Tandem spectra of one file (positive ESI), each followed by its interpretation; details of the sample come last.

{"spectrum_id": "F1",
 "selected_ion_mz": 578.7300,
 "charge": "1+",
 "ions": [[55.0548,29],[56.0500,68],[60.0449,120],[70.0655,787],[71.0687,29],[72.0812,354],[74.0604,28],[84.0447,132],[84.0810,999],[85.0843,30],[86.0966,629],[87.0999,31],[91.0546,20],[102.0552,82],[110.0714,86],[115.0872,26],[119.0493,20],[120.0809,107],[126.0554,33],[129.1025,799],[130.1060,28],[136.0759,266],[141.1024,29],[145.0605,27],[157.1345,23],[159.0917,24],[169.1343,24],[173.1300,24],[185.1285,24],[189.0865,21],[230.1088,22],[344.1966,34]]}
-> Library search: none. Formula: undetermined. Low-mass fragments fit 136.0759 C8H10NO+, 129.1025 C6H13N2O+, 120.0809 C8H10N+, 110.0714 C5H8N3+, 102.0552 C4H8NO2+, 86.0966 C5H12N+, 84.0810 C5H10N+, 84.0447 C4H6NO+, 72.0812 C4H10N+, 70.0655 C4H8N+, 60.0449 C2H6NO+, 56.0500 C3H6N+. Possible markers: 136.0759 (tyrosine immonium), 86.0966 (leucine or isoleucine immonium), 84.0810 (lysine or pipecolate immonium). Retention time: 4.0 min.

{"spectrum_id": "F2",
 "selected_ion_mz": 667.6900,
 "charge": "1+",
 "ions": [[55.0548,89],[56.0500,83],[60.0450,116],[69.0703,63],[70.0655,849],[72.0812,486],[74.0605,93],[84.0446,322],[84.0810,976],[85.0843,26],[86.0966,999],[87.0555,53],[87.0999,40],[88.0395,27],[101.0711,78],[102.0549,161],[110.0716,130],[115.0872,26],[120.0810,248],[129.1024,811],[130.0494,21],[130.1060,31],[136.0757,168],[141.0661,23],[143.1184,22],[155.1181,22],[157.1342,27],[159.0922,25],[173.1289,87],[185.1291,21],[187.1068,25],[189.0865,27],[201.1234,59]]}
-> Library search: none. Formula: undetermined. Low-mass fragments fit 173.1289 C8H17N2O2+, 136.0757 C8H10NO+, 129.1024 C6H13N2O+, 120.0810 C8H10N+, 110.0716 C5H8N3+, 102.0549 C4H8NO2+, 101.0711 C4H9N2O+, 87.0555 C3H7N2O+, 86.0966 C5H12N+, 84.0810 C5H10N+, 84.0446 C4H6NO+, 74.0605 C3H8NO+, 72.0812 C4H10N+, 70.0655 C4H8N+, 69.0703 C5H9+, 60.0450 C2H6NO+, 56.0500 C3H6N+, 55.0548 C4H7+. Possible markers: 136.0757 (tyrosine immonium), 120.0810 (phenylalanine immonium), 86.0966 (leucine or isoleucine immonium). Retention time: 4.0 min.

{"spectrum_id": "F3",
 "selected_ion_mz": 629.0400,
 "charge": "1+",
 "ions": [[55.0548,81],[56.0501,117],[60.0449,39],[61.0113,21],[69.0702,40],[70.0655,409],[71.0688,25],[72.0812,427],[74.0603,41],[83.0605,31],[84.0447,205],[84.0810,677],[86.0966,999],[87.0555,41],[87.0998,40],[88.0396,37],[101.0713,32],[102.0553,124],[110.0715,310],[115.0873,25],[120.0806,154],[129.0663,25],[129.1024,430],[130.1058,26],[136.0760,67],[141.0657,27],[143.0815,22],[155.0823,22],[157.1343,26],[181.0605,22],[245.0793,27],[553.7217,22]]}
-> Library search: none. Formula: undetermined. Low-mass fragments fit 136.0760 C8H10NO+, 129.1024 C6H13N2O+, 120.0806 C8H10N+, 110.0715 C5H8N3+, 102.0553 C4H8NO2+, 86.0966 C5H12N+, 84.0810 C5H10N+, 84.0447 C4H6NO+, 72.0812 C4H10N+, 70.0655 C4H8N+, 56.0501 C3H6N+, 55.0548 C4H7+. Possible markers: 120.0806 (phenylalanine immonium), 110.0715 (histidine immonium), 86.0966 (leucine or isoleucine immonium). Retention time: 4.0 min.

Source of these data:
Organism: Mus musculus
Instrument: Q Exactive
Study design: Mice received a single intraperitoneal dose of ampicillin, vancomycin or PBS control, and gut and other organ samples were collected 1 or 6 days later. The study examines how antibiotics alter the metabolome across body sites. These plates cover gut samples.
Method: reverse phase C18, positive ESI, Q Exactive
Extract: methanol-water (1:1)
Dataset: ABX 3D Mouse Plates 1-16
Repository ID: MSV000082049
